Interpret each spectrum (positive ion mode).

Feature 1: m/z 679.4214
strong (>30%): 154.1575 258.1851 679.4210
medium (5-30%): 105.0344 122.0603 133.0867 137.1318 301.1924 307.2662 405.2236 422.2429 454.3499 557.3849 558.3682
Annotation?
Ion C42H55N4O4+, likely [M+H]+ of C42H54N4O4; structure open. Retention 6.4 min.
Annotated peaks: 679.4210 = precursor | 558.3682 = C35H48N3O3+ | 557.3849 = C35H49N4O2+ | 454.3499 = C24H46N4O4+• | 422.2429 = C25H32N3O3+ | 258.1851 = C17H24NO+ | 137.1318 = C10H17+ | 122.0603 = C7H8NO+

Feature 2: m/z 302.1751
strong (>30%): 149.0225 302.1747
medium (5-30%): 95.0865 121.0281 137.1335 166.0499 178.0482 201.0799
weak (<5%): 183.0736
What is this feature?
Ion C18H24NO3+, likely [M+H]+ of C18H23NO3; structure open. Retention 5.2 min.
Annotated peaks: 302.1747 = precursor | 166.0499 = C8H8NO3+ | 149.0225 = C8H5O3+ | 121.0281 = C7H5O2+
Ranked candidates for C18H23NO3 [M+H]+: CC1(C)CC2CC(C)(CN2C(=O)c2ccc3c(c2)OCO3)C1: 45% | CC1(C)CC2CC(C)(CN2C(=O)c2cccc3c2OCO3)C1: 11% | CC1(C)CC2CC(C)(CN2C(=O)c2ccc(C(=O)O)cc2)C1: 5% | other: 39%

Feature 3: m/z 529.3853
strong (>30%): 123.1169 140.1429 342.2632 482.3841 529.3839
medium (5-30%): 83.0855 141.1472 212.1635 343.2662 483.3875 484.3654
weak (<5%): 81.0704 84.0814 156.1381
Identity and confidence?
Ion formula probably C28H53N2O7+. Retention 5.3 min.
Annotated peaks: 529.3839 = precursor | 342.2632 = C19H36NO4+ | 212.1635 = C12H22NO2+ | 156.1381 = C9H18NO+ | 140.1429 = C9H18N+ | 123.1169 = C9H15+ | 84.0814 = C5H10N+ | 83.0855 = C6H11+

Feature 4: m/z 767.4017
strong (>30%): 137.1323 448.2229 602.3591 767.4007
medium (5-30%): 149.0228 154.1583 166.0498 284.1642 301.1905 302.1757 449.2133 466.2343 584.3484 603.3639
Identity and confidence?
Ion C44H55N4O8+, likely [M+H]+ of C44H54N4O8; structure open. Retention 5.6 min.
Annotated peaks: 767.4007 = precursor | 602.3591 = C36H48N3O5+ | 584.3484 = C36H46N3O4+ | 449.2133 = C22H31N3O7+• | 448.2229 = C26H30N3O4+ | 302.1757 = C18H24NO3+ | 301.1905 = C18H25N2O2+ | 284.1642 = C18H22NO2+ | 166.0498 = C8H8NO3+ | 154.1583 = C10H20N+ | 149.0228 = C8H5O3+ | 137.1323 = C10H17+

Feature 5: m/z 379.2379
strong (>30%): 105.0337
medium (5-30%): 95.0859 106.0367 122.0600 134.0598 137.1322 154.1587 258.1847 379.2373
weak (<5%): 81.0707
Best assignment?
Tentatively N-[(5-benzamido-1,3,3-trimethylcyclohexyl)methyl]benzamide, CC1(C)CC(NC(=O)c2ccccc2)CC(C)(CNC(=O)c2ccccc2)C1 (C24H30N2O2, [M+H]+). Class: Benzene and substituted derivatives. Retention 5.7 min.
Annotated peaks: 379.2373 = precursor | 258.1847 = C17H24NO+ | 154.1587 = C10H20N+ | 137.1322 = C10H17+ | 134.0598 = C8H8NO+ | 122.0600 = C7H8NO+ | 105.0337 = C7H5O+ | 95.0859 = C7H11+
Ranked candidates for C24H30N2O2 [M+H]+: N-[(5-benzamido-1,3,3-trimethylcyclohexyl)methyl]benzamide, CC1(C)CC(NC(=O)c2ccccc2)CC(C)(CNC(=O)c2ccccc2)C1: 65% | N-[4-(2-benzamidopropan-2-yl)-1-methylcyclohexyl]benzamide, CC1(NC(=O)c2ccccc2)CCC(C(C)(C)NC(=O)c2ccccc2)CC1: 4% | other: 31%

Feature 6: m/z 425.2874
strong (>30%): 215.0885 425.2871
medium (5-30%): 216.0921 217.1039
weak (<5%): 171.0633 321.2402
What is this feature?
Ion C22H42NaO6+, likely [M+Na]+ of C22H42O6; structure open. Retention 5.9 min.
Annotated peaks: 425.2871 = precursor | 321.2402 = C18H34NaO3+ | 217.1039 = C8H18NaO5+ | 215.0885 = C8H16NaO5+ | 171.0633 = C6H12NaO4+

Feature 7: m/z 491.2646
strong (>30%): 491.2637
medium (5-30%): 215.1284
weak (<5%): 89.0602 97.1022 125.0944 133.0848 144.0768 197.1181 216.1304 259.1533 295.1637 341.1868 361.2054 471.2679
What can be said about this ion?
Ion formula probably C27H39O8+. The call may need more than this one scan. Retention 4.8 min.

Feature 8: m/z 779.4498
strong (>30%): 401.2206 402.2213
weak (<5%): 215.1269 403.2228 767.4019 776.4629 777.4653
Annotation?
Tentatively N-[(5-benzamido-1,3,3-trimethylcyclohexyl)methyl]benzamide, CC1(C)CC(NC(=O)c2ccccc2)CC(C)(CNC(=O)c2ccccc2)C1 (C24H30N2O2, [2M+Na]+). Class: Benzene and substituted derivatives. This ion alone may not settle the call. Retention 5.7 min.

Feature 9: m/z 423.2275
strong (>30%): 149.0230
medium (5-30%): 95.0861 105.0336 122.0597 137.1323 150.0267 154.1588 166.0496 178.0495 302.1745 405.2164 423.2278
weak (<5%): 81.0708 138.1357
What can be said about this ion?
Ion C25H31N2O4+, likely [M+H]+ of C25H30N2O4; structure open. Class: Benzene and substituted derivatives. Retention 5.2 min.
Annotated peaks: 423.2278 = precursor | 405.2164 = C25H29N2O3+ | 302.1745 = C18H24NO3+ | 178.0495 = C9H8NO3+ | 166.0496 = C8H8NO3+ | 154.1588 = C10H20N+ | 149.0230 = C8H5O3+ | 137.1323 = C10H17+ | 122.0597 = C7H8NO+ | 105.0336 = C7H5O+ | 95.0861 = C7H11+

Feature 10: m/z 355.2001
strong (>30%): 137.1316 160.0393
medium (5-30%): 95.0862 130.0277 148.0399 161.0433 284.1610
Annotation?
Ion formula probably C21H27N2O3+. Class: Isoindoles and derivatives. Retention 5.6 min.
Annotated peaks: 160.0393 = C9H6NO2+ | 148.0399 = C8H6NO2+ | 137.1316 = C10H17+ | 95.0862 = C7H11+

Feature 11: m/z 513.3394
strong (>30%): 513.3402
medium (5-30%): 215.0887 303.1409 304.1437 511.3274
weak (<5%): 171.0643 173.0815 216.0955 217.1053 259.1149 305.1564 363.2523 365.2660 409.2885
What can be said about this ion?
Ion C26H50NaO8+, likely [M+Na]+ of C26H50O8; structure open. Retention 5.9 min.
Annotated peaks: 513.3402 = precursor | 365.2660 = C20H38NaO4+ | 305.1564 = C12H26NaO7+ | 303.1409 = C12H24NaO7+ | 259.1149 = C10H20NaO6+ | 217.1053 = C8H18NaO5+ | 215.0887 = C8H16NaO5+ | 173.0815 = C8H13O4+ | 171.0643 = C8H11O4+

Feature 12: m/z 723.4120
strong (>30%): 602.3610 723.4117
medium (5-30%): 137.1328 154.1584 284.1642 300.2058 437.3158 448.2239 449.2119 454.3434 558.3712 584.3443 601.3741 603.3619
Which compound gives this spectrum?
Ion C43H55N4O6+, likely [M+H]+ of C43H54N4O6; structure open. Retention 6.0 min.
Annotated peaks: 723.4117 = precursor | 602.3610 = C41H48NO3+ | 601.3741 = C36H49N4O4+ | 558.3712 = C40H48NO+ | 449.2119 = C31H29O3+ | 437.3158 = C28H41N2O2+ | 300.2058 = C18H26N3O+ | 284.1642 = C18H22NO2+ | 154.1584 = C10H20N+ | 137.1328 = C10H17+

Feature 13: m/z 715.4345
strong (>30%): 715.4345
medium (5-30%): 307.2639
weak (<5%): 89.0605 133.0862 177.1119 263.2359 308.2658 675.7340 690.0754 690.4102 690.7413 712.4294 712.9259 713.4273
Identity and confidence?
Small ions: 133.0862 C6H13O3+. No confident formula. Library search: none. Retention 6.5 min.

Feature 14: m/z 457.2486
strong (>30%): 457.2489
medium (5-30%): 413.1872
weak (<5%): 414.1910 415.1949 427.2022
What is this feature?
Ion formula C29H33N2O3+; adduct and structure open. Retention 6.1 min.

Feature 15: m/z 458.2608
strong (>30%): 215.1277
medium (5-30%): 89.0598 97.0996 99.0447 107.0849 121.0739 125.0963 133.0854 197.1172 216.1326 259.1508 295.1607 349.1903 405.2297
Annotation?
Small ions: 133.0854 C6H13O3+, 125.0963 C8H13O+, 107.0849 C8H11+, 89.0598 C4H9O2+. No confident formula. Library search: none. Retention 4.7 min.

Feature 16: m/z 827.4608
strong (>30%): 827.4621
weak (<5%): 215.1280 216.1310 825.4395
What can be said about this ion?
Ion C37H72NaO18+, likely [M+Na]+ of C37H72O18; structure open. This ion alone may not settle the call. Retention 4.7 min.
Annotated peaks: 827.4621 = precursor | 215.1280 = C11H19O4+

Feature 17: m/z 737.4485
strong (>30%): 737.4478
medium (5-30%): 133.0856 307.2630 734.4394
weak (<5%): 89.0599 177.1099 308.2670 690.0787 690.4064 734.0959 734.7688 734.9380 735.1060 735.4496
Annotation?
Small ions: 133.0856 C6H13O3+, 89.0599 C4H9O2+. No confident formula. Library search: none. Retention 6.5 min.

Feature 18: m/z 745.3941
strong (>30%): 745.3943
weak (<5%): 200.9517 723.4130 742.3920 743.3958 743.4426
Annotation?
Ion formula probably C43H54N4NaO6+. This ion alone may not settle the call. Retention 6.0 min.

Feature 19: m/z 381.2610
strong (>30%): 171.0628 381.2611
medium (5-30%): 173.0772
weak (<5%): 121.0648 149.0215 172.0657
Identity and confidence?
Ion formula probably C20H38NaO5+. Retention 5.9 min.
Annotated peaks: 381.2611 = precursor | 173.0772 = C6H14NaO4+ | 171.0628 = C6H12NaO4+

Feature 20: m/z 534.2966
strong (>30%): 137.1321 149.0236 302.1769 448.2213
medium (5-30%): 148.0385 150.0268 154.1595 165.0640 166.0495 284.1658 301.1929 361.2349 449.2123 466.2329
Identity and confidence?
Precursor loses C5H8 to 466.2329. Small ions: 137.1321 C10H17+. No confident formula. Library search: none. Retention 6.2 min.

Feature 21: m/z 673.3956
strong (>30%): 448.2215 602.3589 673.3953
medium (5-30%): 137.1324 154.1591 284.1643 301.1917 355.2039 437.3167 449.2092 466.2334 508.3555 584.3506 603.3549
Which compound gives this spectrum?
Ion formula probably C39H53N4O6+. Retention 5.5 min.
Annotated peaks: 673.3953 = precursor | 602.3589 = C36H48N3O5+ | 466.2334 = C26H32N3O5+ | 448.2215 = C26H30N3O4+ | 437.3167 = C28H41N2O2+ | 301.1917 = C18H25N2O2+ | 284.1643 = C18H22NO2+ | 154.1591 = C10H20N+ | 137.1324 = C10H17+

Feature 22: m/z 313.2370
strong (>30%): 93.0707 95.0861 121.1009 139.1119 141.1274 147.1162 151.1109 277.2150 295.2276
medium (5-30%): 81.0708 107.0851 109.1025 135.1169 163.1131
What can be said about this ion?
Ion formula probably C18H33O4+. A better scan would help confirm this. Retention 6.2 min.
Annotated peaks: 277.2150 = C18H29O2+ | 151.1109 = C10H15O+ | 147.1162 = C11H15+ | 141.1274 = C9H17O+ | 139.1119 = C9H15O+ | 135.1169 = C10H15+ | 121.1009 = C9H13+ | 107.0851 = C8H11+ | 95.0861 = C7H11+ | 93.0707 = C7H9+

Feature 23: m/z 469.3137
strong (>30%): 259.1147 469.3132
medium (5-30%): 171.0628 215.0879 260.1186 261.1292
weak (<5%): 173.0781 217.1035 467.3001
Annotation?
No confident formula. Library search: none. Retention 5.9 min.

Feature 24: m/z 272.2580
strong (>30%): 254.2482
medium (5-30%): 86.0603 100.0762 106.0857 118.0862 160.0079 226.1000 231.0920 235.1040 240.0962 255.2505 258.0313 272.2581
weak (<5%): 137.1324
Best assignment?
Ion formula probably C16H34NO2+. A better scan would help confirm this. Retention 5.4 min.
Annotated peaks: 272.2581 = precursor | 254.2482 = C16H32NO+ | 137.1324 = C10H17+ | 118.0862 = C5H12NO2+ | 106.0857 = C4H12NO2+ | 100.0762 = C5H10NO+ | 86.0603 = C4H8NO+

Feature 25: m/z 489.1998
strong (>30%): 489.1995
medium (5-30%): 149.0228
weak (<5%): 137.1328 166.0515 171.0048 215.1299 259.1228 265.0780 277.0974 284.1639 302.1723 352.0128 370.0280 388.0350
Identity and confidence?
Ion C26H30N2NaO6+, likely [M+Na]+ of C26H30N2O6; structure open. This ion alone may not settle the call. Retention 4.9 min.
Annotated peaks: 489.1995 = precursor | 302.1723 = C16H25NNaO3+ | 284.1639 = C18H22NO2+ | 259.1228 = C18H15N2+ | 215.1299 = C14H17NO+• | 166.0515 = C11H6N2+• | 149.0228 = C8H5O3+ | 137.1328 = C10H17+

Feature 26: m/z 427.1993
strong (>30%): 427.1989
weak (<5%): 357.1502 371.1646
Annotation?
Ion C25H28N2NaO3+, likely [M+Na]+ of C25H28N2O3; structure open. This ion alone may not settle the call. Retention 6.3 min.
Annotated peaks: 427.1989 = precursor | 371.1646 = C25H23O3+

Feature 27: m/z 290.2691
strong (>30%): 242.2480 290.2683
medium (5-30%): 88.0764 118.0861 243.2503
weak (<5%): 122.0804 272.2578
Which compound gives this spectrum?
Ion C16H36NO3+, likely [M+H]+ of C16H35NO3; structure open. Class: Organonitrogen compounds. Retention 5.3 min.
Annotated peaks: 290.2683 = precursor | 242.2480 = C15H32NO+ | 118.0861 = C5H12NO2+ | 88.0764 = C4H10NO+
Ranked candidates for C16H35NO3 [M+H]+: N,N-bis(2-hydroxyethyl)dodecan-1-amine oxide, CCCCCCCCCCCC[N+]([O-])(CCO)CCO: 46% | other: 54%

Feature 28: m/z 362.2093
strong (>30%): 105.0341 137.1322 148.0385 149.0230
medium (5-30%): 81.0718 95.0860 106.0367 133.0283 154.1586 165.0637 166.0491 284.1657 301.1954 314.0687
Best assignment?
Small ions: 154.1586 C10H20N+, 137.1322 C10H17+, 95.0860 C7H11+. No confident formula. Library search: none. Retention 6.0 min.

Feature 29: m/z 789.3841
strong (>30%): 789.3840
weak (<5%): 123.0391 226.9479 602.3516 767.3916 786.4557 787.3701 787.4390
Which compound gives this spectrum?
Ion formula probably C44H54N4NaO8+. This ion alone may not settle the call. Retention 5.8 min.

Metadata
Source given for the study: Marine Sediment
Instrument: impact
Extract: 50% methanol
Material: marine reef sediment
Method: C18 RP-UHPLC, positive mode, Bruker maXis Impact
Study: SEED Sediment Samples Dec 2018
